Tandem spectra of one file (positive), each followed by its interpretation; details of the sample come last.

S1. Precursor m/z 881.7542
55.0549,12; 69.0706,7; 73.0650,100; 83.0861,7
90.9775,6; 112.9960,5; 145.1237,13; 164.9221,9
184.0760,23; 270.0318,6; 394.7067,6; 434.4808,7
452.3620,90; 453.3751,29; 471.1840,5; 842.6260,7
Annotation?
Low-mass fragments fit 83.0861 C6H11+, 73.0650 C4H9O+, 69.0706 C5H9+, 55.0549 C4H7+. Retention 401 s.

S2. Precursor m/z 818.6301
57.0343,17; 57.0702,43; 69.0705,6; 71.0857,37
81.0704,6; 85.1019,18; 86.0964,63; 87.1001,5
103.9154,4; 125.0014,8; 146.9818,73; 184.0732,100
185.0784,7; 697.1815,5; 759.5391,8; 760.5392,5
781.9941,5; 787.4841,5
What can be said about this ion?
Low-mass fragments fit 86.0964 C5H12N+, 85.1019 C6H13+, 81.0704 C6H9+, 71.0857 C5H11+, 69.0705 C5H9+, 57.0702 C4H9+, 57.0343 C3H5O+. Retention 457 s.

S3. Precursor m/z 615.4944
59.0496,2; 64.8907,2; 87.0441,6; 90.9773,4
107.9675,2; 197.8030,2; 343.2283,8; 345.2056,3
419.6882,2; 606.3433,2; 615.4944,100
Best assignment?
Low-mass fragments fit 87.0441 C4H7O2+, 59.0496 C3H7O+. Retention 445 s.

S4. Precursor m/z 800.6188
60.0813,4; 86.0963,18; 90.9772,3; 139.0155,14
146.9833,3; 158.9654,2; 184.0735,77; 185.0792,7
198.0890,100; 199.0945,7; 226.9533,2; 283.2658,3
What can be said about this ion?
[M]+ of C45H87NO8P; a weak lead is CCCCCCCCC=CCCCCCCCC(=O)OCC(COP(=O)(OC)OCC[N+](C)(C)C)OC(=O)CCCCCCCC=CCCCCCCCC or something close to it. Class: Glycerophospholipids. Confidence 0.58. Retention 422 s.
Possible structures for C45H87NO8P [M]+ (probability): CCCCCCCCC=CCCCCCCCC(=O)OCC(COP(=O)(OC)OCC[N+](C)(C)C)OC(=O)CCCCCCCC=CCCCCCCCC: 58%; not listed: 42%

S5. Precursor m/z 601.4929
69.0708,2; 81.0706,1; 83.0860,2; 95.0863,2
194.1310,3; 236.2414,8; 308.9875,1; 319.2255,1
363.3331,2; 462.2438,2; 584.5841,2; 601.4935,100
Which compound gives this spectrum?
Low-mass fragments fit 95.0863 C7H11+, 83.0860 C6H11+, 81.0706 C6H9+, 69.0708 C5H9+. Retention 406 s.

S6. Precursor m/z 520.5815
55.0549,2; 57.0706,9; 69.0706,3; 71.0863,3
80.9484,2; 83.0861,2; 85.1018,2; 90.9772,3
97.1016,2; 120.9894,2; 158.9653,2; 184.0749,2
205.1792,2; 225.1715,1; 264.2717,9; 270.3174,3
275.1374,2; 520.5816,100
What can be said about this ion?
Low-mass fragments fit 97.1016 C7H13+, 85.1018 C6H13+, 83.0861 C6H11+, 71.0863 C5H11+, 69.0706 C5H9+, 57.0706 C4H9+, 55.0549 C4H7+. Retention 423 s.

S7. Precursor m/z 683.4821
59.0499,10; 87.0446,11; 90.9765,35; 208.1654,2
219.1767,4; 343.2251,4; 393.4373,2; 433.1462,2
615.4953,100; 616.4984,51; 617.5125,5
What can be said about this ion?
Low-mass fragments fit 87.0446 C4H7O2+, 59.0499 C3H7O+. Retention 445 s.

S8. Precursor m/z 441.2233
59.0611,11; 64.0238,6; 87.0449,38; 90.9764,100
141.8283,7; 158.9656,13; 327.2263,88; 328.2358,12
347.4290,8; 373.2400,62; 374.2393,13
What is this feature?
Low-mass fragments fit 87.0449 C4H7O2+, 59.0611 C2H7N2+. Retention 431 s.

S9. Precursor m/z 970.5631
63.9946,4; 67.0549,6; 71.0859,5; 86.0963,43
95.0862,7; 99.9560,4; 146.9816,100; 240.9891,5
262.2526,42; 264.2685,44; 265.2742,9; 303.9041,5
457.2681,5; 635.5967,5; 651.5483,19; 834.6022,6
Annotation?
Low-mass fragments fit 95.0862 C7H11+, 86.0963 C5H12N+, 67.0549 C5H7+. Often a marker: 86.0963 (leucine or isoleucine immonium); isomers are possible. Retention 429 s.

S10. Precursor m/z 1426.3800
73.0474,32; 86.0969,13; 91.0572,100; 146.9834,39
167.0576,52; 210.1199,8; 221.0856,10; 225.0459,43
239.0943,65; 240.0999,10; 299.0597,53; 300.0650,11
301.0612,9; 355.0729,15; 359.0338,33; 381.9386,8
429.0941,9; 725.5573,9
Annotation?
Likely siloxane background ion. Confidence 0.95. Retention 415 s.

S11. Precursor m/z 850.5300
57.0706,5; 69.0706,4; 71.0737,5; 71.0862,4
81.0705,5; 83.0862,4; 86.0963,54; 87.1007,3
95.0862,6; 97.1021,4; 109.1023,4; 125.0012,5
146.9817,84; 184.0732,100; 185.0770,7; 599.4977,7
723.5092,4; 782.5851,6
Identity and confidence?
Low-mass fragments fit 95.0862 C7H11+, 86.0963 C5H12N+, 57.0706 C4H9+. Retention 459 s.

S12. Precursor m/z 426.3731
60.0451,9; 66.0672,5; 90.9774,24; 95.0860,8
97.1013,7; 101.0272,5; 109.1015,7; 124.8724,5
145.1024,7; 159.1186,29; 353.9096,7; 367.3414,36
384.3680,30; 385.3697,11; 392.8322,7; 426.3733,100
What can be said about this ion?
Low-mass fragments fit 109.1015 C8H13+, 97.1013 C7H13+, 95.0860 C7H11+, 60.0451 C2H6NO+. Retention 403 s.

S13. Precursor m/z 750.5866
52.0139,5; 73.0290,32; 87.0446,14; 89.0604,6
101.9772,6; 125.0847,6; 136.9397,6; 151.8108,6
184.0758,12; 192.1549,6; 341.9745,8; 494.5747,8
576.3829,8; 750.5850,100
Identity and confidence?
Low-mass fragments fit 89.0604 C4H9O2+, 87.0446 C4H7O2+, 73.0290 C3H5O2+. Often a marker: 89.0604 (polyethylene glycol unit); isomers are possible. Retention 403 s.

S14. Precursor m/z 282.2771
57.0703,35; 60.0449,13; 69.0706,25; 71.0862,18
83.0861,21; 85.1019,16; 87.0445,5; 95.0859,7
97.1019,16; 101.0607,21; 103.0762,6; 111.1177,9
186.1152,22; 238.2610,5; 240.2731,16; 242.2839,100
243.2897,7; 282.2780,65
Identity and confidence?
Tentative composition C18H36NO+. May be an in-source fragment. Confidence 0.61. Retention 429 s.

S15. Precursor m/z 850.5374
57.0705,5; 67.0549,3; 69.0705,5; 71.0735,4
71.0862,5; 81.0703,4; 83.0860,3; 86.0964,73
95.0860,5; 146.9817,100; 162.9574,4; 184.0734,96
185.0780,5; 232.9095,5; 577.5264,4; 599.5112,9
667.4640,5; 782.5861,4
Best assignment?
Low-mass fragments fit 86.0964 C5H12N+, 71.0862 C5H11+. Retention 407 s.

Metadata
Organism or sample type: Homo sapiens
Instrument: Q Exactive
Study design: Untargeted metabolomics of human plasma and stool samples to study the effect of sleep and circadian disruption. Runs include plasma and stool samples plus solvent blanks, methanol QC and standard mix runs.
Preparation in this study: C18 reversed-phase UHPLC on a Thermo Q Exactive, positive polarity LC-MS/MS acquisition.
Method: C18 RP-UHPLC, positive mode, Q Exactive
Material: blood plasma
Dataset: ONR HumanStudy
Tags: Sleep
